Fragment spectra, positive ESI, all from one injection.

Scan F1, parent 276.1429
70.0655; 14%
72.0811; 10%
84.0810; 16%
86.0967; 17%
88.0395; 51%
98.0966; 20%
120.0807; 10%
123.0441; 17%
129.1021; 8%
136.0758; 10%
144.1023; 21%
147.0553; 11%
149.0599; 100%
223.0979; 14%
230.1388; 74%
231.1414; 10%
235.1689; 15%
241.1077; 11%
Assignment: Ion formula probably C12H22NO6+. This scan alone may not settle the call. Estimated probability 0.71. Elutes at 95 s.
Assigned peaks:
70.0655: C4H8N+
72.0811: C4H10N+
84.0810: C5H10N+
86.0967: C5H12N+
88.0395: C3H6NO2+
98.0966: C6H12N+
120.0807: C8H10N+
123.0441: C7H7O2+
136.0758: C8H10NO+
144.1023: C7H14NO2+
149.0599: C9H9O2+
223.0979: C12H15O4+ loss of 2 H2O + NH3
230.1388: C11H20NO4+ loss of CH2O2
241.1077: C12H17O5+ loss of H2O + NH3

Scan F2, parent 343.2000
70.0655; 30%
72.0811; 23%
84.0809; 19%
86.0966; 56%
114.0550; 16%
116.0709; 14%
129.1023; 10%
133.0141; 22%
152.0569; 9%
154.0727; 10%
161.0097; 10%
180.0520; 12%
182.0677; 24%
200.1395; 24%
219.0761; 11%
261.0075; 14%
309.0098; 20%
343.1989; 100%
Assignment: Ion formula probably C15H27N4O5+. This scan alone may not settle the call. Estimated probability 0.72. Elutes at 96 s.
Chance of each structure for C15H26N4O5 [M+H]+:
Asn-Ile-Pro, CCC(C)C(NC(=O)C(N)CC(N)=O)C(=O)N1CCCC1C(=O)O, p=7%
Asn-Leu-Pro, CC(C)CC(NC(=O)C(N)CC(N)=O)C(=O)N1CCCC1C(=O)O, p=4%
something else, p=89%
Assigned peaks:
70.0655: C4H8N+
72.0811: C4H10N+
84.0809: C5H10N+
86.0966: C5H12N+
114.0550: C5H8NO2+
116.0709: C5H10NO2+
129.1023: C6H13N2O+
180.0520: C8H8N2O3+•
182.0677: C8H10N2O3+•
200.1395: C9H18N3O2+
343.1989: precursor

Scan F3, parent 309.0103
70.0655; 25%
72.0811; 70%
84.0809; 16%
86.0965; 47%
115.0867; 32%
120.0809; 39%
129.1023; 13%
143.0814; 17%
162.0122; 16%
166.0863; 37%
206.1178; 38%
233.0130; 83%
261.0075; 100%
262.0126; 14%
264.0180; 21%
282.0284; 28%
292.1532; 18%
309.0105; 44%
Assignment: Precursor loses CH4S to 261.0075. By mass alone: 86.0965 C5H12N+, 84.0809 C5H10N+, 72.0811 C4H10N+, 70.0655 C4H8N+. Elutes at 96 s.

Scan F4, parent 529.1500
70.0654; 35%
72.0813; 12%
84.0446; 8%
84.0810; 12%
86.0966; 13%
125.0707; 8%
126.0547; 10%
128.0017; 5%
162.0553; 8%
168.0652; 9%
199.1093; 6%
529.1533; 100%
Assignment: Ion formula probably C24H29N6O2S3+. This scan alone may not settle the call. Estimated probability 0.67. Elutes at 98 s.
Chance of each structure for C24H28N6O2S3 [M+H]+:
CN1CCN(c2ccc(S(=O)(=O)c3ccc(N4CCN(C)CC4)c(N=C=S)c3)cc2N=C=S)CC1, p=34%
something else, p=66%
Assigned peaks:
70.0654: C4H8N+
72.0813: C4H10N+
84.0446: C4H6NO+
84.0810: C5H10N+
86.0966: C5H12N+
125.0707: C6H9N2O+
126.0547: C6H8NO2+
162.0553: C9H8NO2+
168.0652: C6H8N4O2+•
199.1093: C12H13N3+•
529.1533: precursor

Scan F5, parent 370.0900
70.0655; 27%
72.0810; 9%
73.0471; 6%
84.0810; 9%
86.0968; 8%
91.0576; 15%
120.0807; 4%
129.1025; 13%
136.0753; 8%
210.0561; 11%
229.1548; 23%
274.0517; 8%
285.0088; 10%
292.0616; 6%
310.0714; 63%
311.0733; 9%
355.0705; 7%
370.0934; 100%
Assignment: By mass alone: 120.0807 C8H10N+, 86.0968 C5H12N+, 84.0810 C5H10N+, 72.0810 C4H10N+, 70.0655 C4H8N+. Elutes at 98 s.

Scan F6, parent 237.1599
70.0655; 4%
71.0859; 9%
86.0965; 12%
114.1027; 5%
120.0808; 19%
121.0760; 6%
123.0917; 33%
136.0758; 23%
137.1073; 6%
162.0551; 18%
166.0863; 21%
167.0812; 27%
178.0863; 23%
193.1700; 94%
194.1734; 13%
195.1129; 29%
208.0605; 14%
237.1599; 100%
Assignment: Composition C13H21N2O2+; not identified further. This scan alone may not settle the call. Estimated probability 0.91. Elutes at 99 s.
Assigned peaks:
70.0655: C4H8N+
71.0859: C5H11+
86.0965: C5H12N+
120.0808: C8H10N+
121.0760: C7H9N2+
123.0917: C7H11N2+
136.0758: C8H10NO+
137.1073: C8H13N2+
166.0863: C9H12NO2+ loss of C4H9N
167.0812: C8H11N2O2+ loss of C5H10
178.0863: C10H12NO2+ loss of C3H9N
193.1700: C12H21N2+ loss of CO2
195.1129: C10H15N2O2+ loss of C3H6
237.1599: precursor

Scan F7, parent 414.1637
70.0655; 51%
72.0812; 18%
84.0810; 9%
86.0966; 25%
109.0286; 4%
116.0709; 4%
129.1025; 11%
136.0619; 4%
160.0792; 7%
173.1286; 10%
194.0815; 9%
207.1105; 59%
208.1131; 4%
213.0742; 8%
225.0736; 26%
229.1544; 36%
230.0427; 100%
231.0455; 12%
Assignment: By mass alone: 129.1025 C6H13N2O+, 86.0966 C5H12N+, 84.0810 C5H10N+, 72.0812 C4H10N+, 70.0655 C4H8N+. Elutes at 100 s.

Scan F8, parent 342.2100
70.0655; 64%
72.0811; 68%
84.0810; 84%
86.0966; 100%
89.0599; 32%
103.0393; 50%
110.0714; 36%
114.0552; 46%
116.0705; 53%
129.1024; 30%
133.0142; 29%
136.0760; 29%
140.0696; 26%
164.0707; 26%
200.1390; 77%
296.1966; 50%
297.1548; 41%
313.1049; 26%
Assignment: By mass alone: 136.0760 C8H10NO+, 116.0705 C5H10NO2+, 114.0552 C5H8NO2+, 103.0393 C4H7O3+, 89.0599 C4H9O2+, 86.0966 C5H12N+, 84.0810 C5H10N+, 72.0811 C4H10N+, 70.0655 C4H8N+. Elutes at 101 s.

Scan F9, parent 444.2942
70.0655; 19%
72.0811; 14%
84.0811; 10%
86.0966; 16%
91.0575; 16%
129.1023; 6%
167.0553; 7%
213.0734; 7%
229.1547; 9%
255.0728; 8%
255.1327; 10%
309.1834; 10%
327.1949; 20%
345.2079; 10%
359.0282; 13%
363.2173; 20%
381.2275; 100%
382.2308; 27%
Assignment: By mass alone: 86.0966 C5H12N+, 84.0811 C5H10N+, 72.0811 C4H10N+, 70.0655 C4H8N+. Elutes at 101 s.

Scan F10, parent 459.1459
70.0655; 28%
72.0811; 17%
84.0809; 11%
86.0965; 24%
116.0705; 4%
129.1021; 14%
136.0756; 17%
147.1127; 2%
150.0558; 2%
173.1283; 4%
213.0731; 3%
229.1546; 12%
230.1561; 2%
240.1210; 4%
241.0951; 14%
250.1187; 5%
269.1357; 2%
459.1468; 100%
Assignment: By mass alone: 147.1127 C6H15N2O2+, 116.0705 C5H10NO2+, 86.0965 C5H12N+, 84.0809 C5H10N+, 72.0811 C4H10N+, 70.0655 C4H8N+. Candidate ion formulas, none certain: C15H27N2O14+ 0.24. Elutes at 102 s.

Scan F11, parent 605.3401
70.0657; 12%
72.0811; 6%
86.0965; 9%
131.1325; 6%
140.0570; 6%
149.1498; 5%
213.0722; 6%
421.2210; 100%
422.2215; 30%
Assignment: By mass alone: 86.0965 C5H12N+, 72.0811 C4H10N+, 70.0657 C4H8N+. Elutes at 103 s.

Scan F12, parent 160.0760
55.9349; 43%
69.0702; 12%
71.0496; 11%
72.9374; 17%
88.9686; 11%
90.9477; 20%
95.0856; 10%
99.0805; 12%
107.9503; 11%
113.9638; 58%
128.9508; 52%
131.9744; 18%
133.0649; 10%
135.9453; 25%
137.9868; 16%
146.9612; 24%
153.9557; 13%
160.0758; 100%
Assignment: Ion formula probably C10H10NO+. Some main peaks are unassigned, so the spectrum may be mixed. Elutes at 105 s.

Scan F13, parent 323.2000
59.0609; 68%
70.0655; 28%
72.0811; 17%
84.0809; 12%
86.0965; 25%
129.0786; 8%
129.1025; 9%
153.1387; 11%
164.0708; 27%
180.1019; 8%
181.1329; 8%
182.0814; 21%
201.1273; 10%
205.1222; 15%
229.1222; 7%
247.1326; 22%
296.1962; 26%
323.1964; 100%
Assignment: By mass alone: 153.1387 C9H17N2+, 129.1025 C6H13N2O+, 86.0965 C5H12N+, 84.0809 C5H10N+, 72.0811 C4H10N+, 70.0655 C4H8N+, 59.0609 C2H7N2+. Elutes at 106 s.

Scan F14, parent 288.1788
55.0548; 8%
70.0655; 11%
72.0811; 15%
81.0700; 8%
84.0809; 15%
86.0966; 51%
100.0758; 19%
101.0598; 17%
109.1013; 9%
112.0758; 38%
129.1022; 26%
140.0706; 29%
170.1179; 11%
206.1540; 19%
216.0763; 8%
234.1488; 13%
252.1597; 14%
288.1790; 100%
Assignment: Ion formula probably C14H26NO5+. This scan alone may not settle the call. Estimated probability 0.81. Elutes at 107 s.
Assigned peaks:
55.0548: C4H7+
70.0655: C4H8N+
72.0811: C4H10N+
81.0700: C6H9+
84.0809: C5H10N+
86.0966: C5H12N+
100.0758: C5H10NO+
101.0598: C5H9O2+
109.1013: C8H13+
112.0758: C6H10NO+
140.0706: C7H10NO2+
170.1179: C9H16NO2+
206.1540: C13H20NO+ loss of CH6O4
234.1488: C14H20NO2+ loss of 3 H2O
252.1597: C14H22NO3+ loss of 2 H2O
288.1790: precursor

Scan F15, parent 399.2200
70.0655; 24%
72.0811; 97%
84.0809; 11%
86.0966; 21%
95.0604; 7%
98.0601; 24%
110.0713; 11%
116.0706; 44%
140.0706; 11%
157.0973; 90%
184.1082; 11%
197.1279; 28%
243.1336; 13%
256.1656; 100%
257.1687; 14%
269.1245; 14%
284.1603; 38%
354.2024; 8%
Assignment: By mass alone: 116.0706 C5H10NO2+, 95.0604 C5H7N2+, 86.0966 C5H12N+, 84.0809 C5H10N+, 72.0811 C4H10N+, 70.0655 C4H8N+. Elutes at 107 s.

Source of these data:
Sample origin: Rattus norvegicus
Instrument: Q Exactive
Run details: material: feces
Study: ONR RatStudy
Keywords: Sleep Deprivation
